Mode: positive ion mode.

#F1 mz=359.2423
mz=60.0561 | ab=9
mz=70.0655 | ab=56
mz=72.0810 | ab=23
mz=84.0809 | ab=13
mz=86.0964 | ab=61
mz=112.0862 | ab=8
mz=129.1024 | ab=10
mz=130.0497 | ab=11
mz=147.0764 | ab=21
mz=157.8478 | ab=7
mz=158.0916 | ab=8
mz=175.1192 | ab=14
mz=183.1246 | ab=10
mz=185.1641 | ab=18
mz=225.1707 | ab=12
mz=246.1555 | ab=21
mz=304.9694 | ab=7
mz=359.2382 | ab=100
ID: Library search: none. No formula scored well. Low-mass fragments fit 147.0764 C5H11N2O3+, 86.0964 C5H12N+, 84.0809 C5H10N+, 72.0810 C4H10N+, 70.0655 C4H8N+. Possible markers: 86.0964 (leucine or isoleucine immonium), 84.0809 (lysine or pipecolate immonium), 70.0655 (proline immonium). RT = 30 s

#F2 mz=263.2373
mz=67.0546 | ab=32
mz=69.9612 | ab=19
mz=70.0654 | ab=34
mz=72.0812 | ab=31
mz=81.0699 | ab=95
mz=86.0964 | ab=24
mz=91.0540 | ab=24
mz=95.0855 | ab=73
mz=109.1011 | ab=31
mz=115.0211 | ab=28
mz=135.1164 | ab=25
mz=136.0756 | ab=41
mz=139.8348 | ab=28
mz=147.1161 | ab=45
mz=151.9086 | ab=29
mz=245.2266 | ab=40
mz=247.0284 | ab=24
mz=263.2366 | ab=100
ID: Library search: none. No formula scored well. Mass differences fit H2O to 245.2266. Low-mass fragments fit 135.1164 C10H15+, 109.1011 C8H13+, 95.0855 C7H11+, 81.0699 C6H9+, 67.0546 C5H7+. RT = 36 s

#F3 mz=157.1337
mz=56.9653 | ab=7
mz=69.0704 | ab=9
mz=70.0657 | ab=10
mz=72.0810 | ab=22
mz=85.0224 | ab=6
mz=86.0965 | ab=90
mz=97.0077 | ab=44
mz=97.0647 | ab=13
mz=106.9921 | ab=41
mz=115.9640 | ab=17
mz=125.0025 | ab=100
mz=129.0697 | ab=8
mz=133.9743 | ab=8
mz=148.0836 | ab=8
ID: Peaks explained: 97.0647 C6H9O+, 86.0965 C5H12N+, 72.0810 C4H10N+, 70.0657 C4H8N+. Likely formula C8H16N2O ([M+H]+, ion C8H17N2O+). Some main peaks are unassigned, so the spectrum may be mixed. RT = 38 s

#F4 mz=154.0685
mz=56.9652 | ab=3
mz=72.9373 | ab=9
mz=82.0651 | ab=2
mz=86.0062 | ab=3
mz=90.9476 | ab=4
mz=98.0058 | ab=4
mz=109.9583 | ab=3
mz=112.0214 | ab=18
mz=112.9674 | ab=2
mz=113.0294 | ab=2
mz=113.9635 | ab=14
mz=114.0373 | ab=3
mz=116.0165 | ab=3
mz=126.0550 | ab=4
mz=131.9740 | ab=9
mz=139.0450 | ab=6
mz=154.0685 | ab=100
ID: Likely formula C8H11NS ([M+H]+, ion C8H12NS+). RT = 64 s

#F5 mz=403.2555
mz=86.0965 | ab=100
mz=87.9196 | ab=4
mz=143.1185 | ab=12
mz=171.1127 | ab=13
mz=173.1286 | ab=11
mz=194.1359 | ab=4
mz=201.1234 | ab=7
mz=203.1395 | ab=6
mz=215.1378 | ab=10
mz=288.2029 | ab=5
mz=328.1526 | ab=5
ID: Likely formula C18H34N4O6 ([M+H]+, ion C18H35N4O6+). A better scan would help confirm this. RT = 147 s

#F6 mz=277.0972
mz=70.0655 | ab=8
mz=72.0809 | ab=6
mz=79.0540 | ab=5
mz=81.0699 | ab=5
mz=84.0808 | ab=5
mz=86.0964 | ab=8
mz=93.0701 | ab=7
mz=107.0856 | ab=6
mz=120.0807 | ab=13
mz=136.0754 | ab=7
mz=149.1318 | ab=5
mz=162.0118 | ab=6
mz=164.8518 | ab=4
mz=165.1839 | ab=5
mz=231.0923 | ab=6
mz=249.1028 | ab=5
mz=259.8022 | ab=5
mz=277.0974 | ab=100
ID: Best ion formula, uncertain: C17H13N2O2+. RT = 156 s

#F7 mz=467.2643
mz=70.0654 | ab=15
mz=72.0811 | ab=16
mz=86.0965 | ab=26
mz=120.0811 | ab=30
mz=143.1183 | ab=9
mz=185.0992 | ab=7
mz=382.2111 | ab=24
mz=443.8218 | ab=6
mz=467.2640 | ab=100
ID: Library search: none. No formula scored well. Low-mass fragments fit 143.1183 C7H15N2O+, 120.0811 C8H10N+, 86.0965 C5H12N+, 72.0811 C4H10N+, 70.0654 C4H8N+. Possible markers: 120.0811 (phenylalanine immonium), 86.0965 (leucine or isoleucine immonium), 70.0654 (proline immonium). RT = 180 s

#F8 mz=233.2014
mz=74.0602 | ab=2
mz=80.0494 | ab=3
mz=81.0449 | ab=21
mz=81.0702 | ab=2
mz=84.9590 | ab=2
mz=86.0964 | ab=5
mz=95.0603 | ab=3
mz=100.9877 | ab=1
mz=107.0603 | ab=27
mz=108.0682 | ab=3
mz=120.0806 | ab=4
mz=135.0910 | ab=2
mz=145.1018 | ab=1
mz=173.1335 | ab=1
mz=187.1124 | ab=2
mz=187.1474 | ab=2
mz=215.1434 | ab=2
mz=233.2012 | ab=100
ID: Likely formula C15H24N2 ([M+H]+, ion C15H25N2+). RT = 185 s

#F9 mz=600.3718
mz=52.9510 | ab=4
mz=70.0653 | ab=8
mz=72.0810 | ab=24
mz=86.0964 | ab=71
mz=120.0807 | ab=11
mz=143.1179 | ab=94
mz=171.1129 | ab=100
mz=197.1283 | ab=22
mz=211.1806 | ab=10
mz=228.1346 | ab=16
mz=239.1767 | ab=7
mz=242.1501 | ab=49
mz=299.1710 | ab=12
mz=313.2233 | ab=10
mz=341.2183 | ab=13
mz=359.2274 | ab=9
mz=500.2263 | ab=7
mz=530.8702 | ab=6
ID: Likely formula C27H49N7O8 ([M+H]+, ion C27H50N7O8+). RT = 186 s

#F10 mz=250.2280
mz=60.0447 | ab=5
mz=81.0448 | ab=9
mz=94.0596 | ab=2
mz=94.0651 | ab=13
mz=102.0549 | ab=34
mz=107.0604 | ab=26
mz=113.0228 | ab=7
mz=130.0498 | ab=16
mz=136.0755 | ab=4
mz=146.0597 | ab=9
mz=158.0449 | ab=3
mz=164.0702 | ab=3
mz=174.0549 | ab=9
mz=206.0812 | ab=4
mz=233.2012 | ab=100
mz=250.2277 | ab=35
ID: Main product ions: 233.2012 C15H25N2+, 107.0604 C6H7N2+, 94.0651 C6H8N+, 81.0448 C4H5N2+. Likely formula C15H27N3 ([M+H]+, ion C15H28N3+). RT = 187 s

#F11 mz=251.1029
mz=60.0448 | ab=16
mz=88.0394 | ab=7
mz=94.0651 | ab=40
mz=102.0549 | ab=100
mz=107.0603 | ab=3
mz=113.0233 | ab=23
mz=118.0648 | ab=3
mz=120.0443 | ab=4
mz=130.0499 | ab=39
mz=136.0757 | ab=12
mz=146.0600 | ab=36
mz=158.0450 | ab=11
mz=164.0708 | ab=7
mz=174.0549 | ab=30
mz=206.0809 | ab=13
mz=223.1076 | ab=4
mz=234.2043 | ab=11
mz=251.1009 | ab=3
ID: Tentatively methyl 4-(2-aminophenyl)-2-formamido-4-oxobutanoate, COC(=O)C(CC(=O)c1ccccc1N)NC=O or a related isomer (C12H14N2O4, [M+H]+). Class: Carboxylic acids and derivatives. RT = 187 s.
Chance of each structure for C12H14N2O4 [M+H]+: methyl 4-(2-aminophenyl)-2-formamido-4-oxobutanoate, COC(=O)C(CC(=O)c1ccccc1N)NC=O (0.34); other (0.66)

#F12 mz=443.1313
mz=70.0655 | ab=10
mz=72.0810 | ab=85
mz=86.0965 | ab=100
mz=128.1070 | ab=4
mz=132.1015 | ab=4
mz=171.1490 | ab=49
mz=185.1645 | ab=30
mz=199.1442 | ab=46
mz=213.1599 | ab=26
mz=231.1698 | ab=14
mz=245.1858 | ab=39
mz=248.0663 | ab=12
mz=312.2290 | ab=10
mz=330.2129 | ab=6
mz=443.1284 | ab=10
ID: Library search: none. No formula scored well. Low-mass fragments fit 171.1490 C9H19N2O+, 86.0965 C5H12N+, 72.0810 C4H10N+, 70.0655 C4H8N+. Possible markers: 86.0965 (leucine or isoleucine immonium). RT = 199 s

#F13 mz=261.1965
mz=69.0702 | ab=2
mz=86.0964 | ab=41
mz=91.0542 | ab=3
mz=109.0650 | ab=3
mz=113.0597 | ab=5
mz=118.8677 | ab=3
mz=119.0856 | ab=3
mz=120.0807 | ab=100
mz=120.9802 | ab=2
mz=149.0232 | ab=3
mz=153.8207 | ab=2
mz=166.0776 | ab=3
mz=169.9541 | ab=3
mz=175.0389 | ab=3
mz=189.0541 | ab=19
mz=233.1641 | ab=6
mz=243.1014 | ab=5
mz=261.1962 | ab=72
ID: Best ion formula, uncertain: C16H25N2O+. RT = 211 s

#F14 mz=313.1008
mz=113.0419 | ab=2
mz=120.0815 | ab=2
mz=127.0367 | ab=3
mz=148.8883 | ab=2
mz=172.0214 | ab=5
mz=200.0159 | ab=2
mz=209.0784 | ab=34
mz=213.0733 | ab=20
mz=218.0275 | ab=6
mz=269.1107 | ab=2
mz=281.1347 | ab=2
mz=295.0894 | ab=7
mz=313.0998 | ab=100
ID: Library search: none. Formula candidates: C11H18N2NaO7+ (80% of fragment height). The first would be C11H18N2O7 as [M+Na]+. Mass differences fit H2O to 295.0894. RT = 222 s

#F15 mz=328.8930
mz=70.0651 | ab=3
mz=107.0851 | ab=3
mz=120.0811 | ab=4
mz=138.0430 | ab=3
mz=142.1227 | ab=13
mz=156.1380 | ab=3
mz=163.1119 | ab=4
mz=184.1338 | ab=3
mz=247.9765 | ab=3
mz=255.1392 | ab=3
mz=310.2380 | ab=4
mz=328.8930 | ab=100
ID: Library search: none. No formula scored well. Low-mass fragments fit 120.0811 C8H10N+, 107.0851 C8H11+, 70.0651 C4H8N+. Possible markers: 120.0811 (phenylalanine immonium), 70.0651 (proline immonium). RT = 223 s

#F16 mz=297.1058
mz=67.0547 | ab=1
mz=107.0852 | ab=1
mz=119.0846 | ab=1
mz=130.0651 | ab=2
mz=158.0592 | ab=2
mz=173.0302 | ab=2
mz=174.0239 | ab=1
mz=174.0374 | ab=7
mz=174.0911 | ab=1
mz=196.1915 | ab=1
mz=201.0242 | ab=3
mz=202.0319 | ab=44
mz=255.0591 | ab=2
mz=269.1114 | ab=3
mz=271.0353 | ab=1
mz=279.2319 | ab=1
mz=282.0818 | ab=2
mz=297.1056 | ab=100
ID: Peaks explained: 269.1114 C16H17N2S+, 202.0319 C11H8NOS+, 174.0374 C10H8NS+. Likely formula C17H16N2OS ([M+H]+, ion C17H17N2OS+). RT = 224 s

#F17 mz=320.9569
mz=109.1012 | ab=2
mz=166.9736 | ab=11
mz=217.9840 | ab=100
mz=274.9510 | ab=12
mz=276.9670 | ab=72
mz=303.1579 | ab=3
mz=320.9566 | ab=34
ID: Likely inorganic or metal-containing ion. RT = 235 s

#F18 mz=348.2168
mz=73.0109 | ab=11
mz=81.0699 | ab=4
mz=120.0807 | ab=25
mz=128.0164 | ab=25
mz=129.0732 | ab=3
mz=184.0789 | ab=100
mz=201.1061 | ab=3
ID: Composition C20H30NO4+; not identified further. A better scan would help confirm this. Some main peaks are unassigned, so the spectrum may be mixed. RT = 237 s

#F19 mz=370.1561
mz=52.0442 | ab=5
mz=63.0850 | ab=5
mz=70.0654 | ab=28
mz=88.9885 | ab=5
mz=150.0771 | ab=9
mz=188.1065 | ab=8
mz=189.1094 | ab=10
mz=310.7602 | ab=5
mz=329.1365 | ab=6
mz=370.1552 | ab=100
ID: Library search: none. No formula scored well. Low-mass fragments fit 150.0771 C6H8N5+, 70.0654 C4H8N+. Possible markers: 70.0654 (proline immonium). RT = 238 s

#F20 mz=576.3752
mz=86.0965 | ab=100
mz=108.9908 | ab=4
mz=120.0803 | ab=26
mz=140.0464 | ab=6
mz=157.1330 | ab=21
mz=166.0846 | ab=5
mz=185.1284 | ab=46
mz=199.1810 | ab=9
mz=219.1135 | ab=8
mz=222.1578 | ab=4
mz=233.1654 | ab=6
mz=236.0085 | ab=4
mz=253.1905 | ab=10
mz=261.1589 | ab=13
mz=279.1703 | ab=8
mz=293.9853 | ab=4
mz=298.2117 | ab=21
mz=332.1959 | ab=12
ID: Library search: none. Formula candidates: C30H50N5O6+ (91% of fragment height). Low-mass fragments fit 157.1330 C8H17N2O+, 120.0803 C8H10N+, 86.0965 C5H12N+. Possible markers: 120.0803 (phenylalanine immonium), 86.0965 (leucine or isoleucine immonium). RT = 244 s

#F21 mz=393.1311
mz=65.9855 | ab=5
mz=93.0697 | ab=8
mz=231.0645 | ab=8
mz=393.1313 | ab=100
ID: Fragments: 231.0645 C13H11O4+, 93.0697 C7H9+. Best ion formula, uncertain: C21H22NaO6+. RT = 249 s

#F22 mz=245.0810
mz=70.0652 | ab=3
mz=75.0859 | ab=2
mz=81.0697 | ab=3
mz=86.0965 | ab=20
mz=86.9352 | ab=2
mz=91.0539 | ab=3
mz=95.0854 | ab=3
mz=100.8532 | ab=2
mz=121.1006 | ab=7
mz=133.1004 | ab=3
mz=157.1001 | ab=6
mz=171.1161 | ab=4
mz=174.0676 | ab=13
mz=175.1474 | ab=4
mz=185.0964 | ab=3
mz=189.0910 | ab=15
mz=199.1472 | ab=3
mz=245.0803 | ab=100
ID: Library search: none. No formula scored well. Low-mass fragments fit 91.0539 C7H7+, 86.0965 C5H12N+, 81.0697 C6H9+, 70.0652 C4H8N+. Possible markers: 86.0965 (leucine or isoleucine immonium), 70.0652 (proline immonium). RT = 253 s

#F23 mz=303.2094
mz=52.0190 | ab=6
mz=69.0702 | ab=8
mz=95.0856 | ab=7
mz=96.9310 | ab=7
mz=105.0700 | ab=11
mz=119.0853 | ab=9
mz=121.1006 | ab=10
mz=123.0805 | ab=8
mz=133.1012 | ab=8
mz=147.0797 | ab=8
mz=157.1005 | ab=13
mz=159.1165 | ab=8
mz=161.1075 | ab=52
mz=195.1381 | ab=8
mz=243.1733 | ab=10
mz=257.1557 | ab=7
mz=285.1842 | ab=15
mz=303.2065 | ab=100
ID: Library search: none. No formula scored well. Low-mass fragments fit 159.1165 C12H15+, 133.1012 C10H13+, 121.1006 C9H13+, 119.0853 C9H11+, 105.0700 C8H9+. RT = 259 s

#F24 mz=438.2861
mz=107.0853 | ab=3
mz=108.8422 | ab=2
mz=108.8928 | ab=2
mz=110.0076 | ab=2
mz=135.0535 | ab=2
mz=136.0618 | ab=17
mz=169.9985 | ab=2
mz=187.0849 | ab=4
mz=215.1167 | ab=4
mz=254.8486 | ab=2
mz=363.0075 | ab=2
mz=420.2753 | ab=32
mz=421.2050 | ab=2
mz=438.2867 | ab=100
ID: Best ion formula, uncertain: C25H36N5O2+. RT = 259 s

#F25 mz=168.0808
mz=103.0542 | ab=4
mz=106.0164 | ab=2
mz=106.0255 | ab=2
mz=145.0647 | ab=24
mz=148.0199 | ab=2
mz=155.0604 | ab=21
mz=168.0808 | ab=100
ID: Best ion formula, uncertain: C12H10N+. May be an in-source fragment. RT = 262 s

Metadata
Source given for the study: environmental samples
Instrument: Q Exactive
Study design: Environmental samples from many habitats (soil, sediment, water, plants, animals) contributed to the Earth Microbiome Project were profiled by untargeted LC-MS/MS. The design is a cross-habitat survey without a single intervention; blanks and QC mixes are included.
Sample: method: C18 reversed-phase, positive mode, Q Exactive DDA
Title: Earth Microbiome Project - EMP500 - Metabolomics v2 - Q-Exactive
